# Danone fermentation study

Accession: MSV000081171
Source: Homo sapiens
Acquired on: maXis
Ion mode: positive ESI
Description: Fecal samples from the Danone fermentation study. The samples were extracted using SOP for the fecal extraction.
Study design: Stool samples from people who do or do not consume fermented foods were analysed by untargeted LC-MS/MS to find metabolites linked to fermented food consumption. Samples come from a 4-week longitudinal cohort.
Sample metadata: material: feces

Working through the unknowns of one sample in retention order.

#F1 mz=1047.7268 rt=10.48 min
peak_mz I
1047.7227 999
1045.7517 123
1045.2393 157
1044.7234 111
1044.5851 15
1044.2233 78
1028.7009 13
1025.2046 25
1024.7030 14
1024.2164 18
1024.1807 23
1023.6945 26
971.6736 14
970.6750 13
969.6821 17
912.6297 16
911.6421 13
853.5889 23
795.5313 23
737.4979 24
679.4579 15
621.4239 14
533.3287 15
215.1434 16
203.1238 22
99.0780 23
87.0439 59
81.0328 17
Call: Precursor loses C6H6 to 969.6821. By mass alone: 87.0439 C4H7O2+. Formula: undetermined. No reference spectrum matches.

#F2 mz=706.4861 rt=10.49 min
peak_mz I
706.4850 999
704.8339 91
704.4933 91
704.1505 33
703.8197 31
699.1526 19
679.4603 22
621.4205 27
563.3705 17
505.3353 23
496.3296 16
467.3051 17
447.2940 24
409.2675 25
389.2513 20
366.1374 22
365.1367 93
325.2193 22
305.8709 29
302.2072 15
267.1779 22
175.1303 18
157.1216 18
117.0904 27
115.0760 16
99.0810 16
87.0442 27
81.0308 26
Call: By mass alone: 115.0760 C6H11O2+, 99.0810 C6H11O+, 87.0442 C4H7O2+. Formula: undetermined. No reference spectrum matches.

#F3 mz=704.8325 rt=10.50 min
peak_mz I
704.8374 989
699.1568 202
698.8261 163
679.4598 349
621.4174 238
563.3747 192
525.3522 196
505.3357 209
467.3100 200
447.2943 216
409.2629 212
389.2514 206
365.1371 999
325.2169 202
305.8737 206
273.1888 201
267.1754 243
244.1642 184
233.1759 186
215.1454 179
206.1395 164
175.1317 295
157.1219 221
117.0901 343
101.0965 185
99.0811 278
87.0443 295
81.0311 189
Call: By mass alone: 101.0965 C6H13O+, 99.0811 C6H11O+, 87.0443 C4H7O2+. Formula: undetermined. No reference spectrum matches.

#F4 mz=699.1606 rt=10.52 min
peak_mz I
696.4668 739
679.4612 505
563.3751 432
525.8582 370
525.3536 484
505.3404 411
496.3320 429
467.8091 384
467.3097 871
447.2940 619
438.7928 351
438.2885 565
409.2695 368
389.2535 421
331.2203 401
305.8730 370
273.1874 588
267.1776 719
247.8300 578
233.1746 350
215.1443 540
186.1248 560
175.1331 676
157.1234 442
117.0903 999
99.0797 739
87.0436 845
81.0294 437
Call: By mass alone: 87.0436 C4H7O2+. Formula: undetermined. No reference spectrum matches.

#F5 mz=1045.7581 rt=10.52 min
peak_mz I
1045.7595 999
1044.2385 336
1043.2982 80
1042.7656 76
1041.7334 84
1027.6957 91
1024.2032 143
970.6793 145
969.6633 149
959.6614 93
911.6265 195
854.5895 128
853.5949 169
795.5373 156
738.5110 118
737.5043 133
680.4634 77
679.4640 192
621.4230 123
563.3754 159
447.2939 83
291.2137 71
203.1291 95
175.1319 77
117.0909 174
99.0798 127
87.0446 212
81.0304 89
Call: By mass alone: 87.0446 C4H7O2+. Formula: undetermined. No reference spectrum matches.

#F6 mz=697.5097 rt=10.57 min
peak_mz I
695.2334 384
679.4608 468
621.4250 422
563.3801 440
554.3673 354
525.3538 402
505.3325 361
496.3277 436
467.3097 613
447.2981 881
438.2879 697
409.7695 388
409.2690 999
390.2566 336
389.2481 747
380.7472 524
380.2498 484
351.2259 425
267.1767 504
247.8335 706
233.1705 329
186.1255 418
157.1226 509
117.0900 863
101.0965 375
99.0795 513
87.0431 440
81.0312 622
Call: By mass alone: 157.1226 C9H17O2+, 101.0965 C6H13O+, 87.0431 C4H7O2+. Formula: undetermined. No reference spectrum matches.

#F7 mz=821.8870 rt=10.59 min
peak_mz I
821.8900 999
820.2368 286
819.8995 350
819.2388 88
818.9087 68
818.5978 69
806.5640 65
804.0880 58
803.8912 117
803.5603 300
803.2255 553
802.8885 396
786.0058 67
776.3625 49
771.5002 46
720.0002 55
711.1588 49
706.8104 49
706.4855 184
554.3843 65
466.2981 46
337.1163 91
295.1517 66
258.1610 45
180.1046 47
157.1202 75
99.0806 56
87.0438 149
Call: By mass alone: 99.0806 C6H11O+, 87.0438 C4H7O2+. Formula: undetermined. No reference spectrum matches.

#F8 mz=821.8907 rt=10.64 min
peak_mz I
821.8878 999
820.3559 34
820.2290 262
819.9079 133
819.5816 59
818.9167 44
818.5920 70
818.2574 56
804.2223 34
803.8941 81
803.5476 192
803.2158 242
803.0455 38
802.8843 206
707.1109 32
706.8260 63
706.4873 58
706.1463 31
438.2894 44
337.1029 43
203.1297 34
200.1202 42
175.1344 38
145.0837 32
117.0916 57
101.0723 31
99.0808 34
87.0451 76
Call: By mass alone: 117.0916 C6H13O2+, 99.0808 C6H11O+. Formula: undetermined. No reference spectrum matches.

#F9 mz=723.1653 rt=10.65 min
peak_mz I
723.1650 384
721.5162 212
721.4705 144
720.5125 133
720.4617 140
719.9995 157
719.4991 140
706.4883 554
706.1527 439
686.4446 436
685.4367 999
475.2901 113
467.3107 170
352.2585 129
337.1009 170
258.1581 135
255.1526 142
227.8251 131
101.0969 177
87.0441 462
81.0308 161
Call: By mass alone: 101.0969 C6H13O+, 87.0441 C4H7O2+. Formula: undetermined. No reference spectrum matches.

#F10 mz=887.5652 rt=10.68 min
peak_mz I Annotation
887.5721 999 C55H75N4O6+ precursor
885.2664 94
884.8216 81
884.7077 113
884.5901 98
883.6693 155
854.6597 113
840.9047 76
706.1557 83
610.2714 251
609.2669 233 C35H37N4O6+
608.2772 100 C36H38N3O6+
592.2705 131 C37H38NO6+
591.2631 513 C37H37NO6+•
590.2452 89
560.2245 126
559.2357 157 C34H31N4O4+
551.0074 81
549.2394 111 C34H33N2O5+
531.2408 242 C33H31N4O3+
523.6756 76
503.2450 76
496.8304 83
486.1896 79 C29H28NO6+
476.2240 94
337.1034 144 C18H15N3O4+•
317.1331 76 C25H17+
81.0303 81
Call: Ion formula probably C55H75N4O6+.
Structure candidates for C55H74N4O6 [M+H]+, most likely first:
Bacteriochlorophyll B, CC=C1c2cc3[nH]c4c(c3C)C(=O)C(C(=O)OC)c4c3nc(cc4[nH]c(cc(n2)C1C)c(C(C)=O)c4C)C(C)C3CCC(=O)OCC=C(C)CCCC(C)CCCC(C)CCCC(C)C (30%)
other (70%)

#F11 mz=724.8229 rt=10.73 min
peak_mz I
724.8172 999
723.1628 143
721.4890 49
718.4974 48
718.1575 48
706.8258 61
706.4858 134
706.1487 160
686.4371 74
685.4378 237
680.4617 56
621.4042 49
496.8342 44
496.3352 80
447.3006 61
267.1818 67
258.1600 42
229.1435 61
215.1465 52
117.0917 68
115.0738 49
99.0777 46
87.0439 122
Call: By mass alone: 117.0917 C6H13O2+, 87.0439 C4H7O2+. Formula: undetermined. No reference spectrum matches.

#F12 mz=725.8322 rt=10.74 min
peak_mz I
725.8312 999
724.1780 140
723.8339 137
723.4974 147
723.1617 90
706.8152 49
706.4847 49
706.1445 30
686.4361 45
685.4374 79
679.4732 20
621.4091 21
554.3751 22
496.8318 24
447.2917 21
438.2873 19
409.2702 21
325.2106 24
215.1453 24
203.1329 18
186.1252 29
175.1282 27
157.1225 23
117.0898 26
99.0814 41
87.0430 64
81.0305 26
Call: By mass alone: 157.1225 C9H17O2+, 87.0430 C4H7O2+. Formula: undetermined. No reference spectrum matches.

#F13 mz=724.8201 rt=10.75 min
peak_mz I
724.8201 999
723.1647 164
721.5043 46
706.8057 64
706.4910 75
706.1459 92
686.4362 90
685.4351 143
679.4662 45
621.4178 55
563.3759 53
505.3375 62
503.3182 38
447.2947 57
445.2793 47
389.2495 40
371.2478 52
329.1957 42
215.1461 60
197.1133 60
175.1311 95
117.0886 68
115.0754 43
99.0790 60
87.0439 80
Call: By mass alone: 115.0754 C6H11O2+, 87.0439 C4H7O2+. Formula: undetermined. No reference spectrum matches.

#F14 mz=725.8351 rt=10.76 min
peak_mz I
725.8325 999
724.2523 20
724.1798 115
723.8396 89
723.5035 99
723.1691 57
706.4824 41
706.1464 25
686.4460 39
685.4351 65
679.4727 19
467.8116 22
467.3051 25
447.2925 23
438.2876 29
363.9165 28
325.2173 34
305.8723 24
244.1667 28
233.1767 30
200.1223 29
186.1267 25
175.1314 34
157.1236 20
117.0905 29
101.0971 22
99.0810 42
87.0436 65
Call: By mass alone: 99.0810 C6H11O+, 87.0436 C4H7O2+. Formula: undetermined. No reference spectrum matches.

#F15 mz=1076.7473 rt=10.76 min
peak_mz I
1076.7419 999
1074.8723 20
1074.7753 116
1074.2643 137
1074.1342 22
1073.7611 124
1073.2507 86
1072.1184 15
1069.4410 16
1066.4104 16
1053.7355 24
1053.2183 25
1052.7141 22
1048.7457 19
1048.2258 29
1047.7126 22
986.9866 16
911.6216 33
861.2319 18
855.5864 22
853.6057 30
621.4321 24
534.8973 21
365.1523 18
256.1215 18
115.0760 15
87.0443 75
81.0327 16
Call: By mass alone: 115.0760 C6H11O2+, 87.0443 C4H7O2+. Formula: undetermined. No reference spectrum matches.
